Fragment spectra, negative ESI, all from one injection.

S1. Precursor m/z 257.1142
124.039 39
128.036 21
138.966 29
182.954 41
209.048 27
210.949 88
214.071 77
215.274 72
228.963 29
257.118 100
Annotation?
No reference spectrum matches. Formula: undetermined. The spectrum may be mixed. It comes off at 4.8 min. Energy setting: 40.

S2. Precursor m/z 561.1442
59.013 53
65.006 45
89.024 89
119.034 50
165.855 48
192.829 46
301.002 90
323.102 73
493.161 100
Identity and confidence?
Ion formula probably C21H30NaO16-. Another ion of the same compound would help confirm this. It comes off at 4.8 min. Energy setting: 40.

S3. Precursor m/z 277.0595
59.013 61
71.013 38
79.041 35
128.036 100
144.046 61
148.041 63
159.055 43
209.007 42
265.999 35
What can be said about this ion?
Likely formula C10H14N2O5 ([M+Cl]-, ion C10H14ClN2O5-). Another ion of the same compound would help confirm this. (p = 0.74) The spectrum may be mixed. It comes off at 4.8 min. Energy setting: 40.

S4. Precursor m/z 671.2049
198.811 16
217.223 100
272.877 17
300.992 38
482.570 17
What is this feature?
Ion formula C26H39O20-; adduct and structure open. Another ion of the same compound would help confirm this. Much of the strong signal is not assigned to this ion. It comes off at 4.8 min. Energy setting: 40.

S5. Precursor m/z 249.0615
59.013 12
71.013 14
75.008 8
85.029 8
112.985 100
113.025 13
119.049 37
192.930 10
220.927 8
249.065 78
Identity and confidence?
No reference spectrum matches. Formula: undetermined. The spectrum may be mixed. It comes off at 4.8 min. Energy setting: 40.

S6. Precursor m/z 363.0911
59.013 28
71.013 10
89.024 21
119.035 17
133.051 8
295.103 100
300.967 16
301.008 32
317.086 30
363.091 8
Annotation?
Ion formula probably C12H20NaO11-. Another ion of the same compound would help confirm this. It comes off at 4.8 min. Energy setting: 40.

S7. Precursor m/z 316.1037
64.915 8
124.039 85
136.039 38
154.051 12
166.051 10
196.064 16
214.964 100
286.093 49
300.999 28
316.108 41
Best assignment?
Ion formula probably C13H18NO8-. It comes off at 4.8 min. Energy setting: 40.

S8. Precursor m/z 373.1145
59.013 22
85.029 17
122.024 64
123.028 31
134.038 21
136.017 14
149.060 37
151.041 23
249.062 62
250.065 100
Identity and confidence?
Ion formula probably C16H21O10-. This scan alone may not settle the call. The spectrum may be mixed. It comes off at 4.8 min. Energy setting: 40.

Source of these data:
Organism or sample type: Triticum aestivum
Instrument: Thermo Q Exactive HF-X Orbitrap
Extract: 80% methanol
Material: grain
Strain: Zhengmai 7698
Method: negative polarity, C18
This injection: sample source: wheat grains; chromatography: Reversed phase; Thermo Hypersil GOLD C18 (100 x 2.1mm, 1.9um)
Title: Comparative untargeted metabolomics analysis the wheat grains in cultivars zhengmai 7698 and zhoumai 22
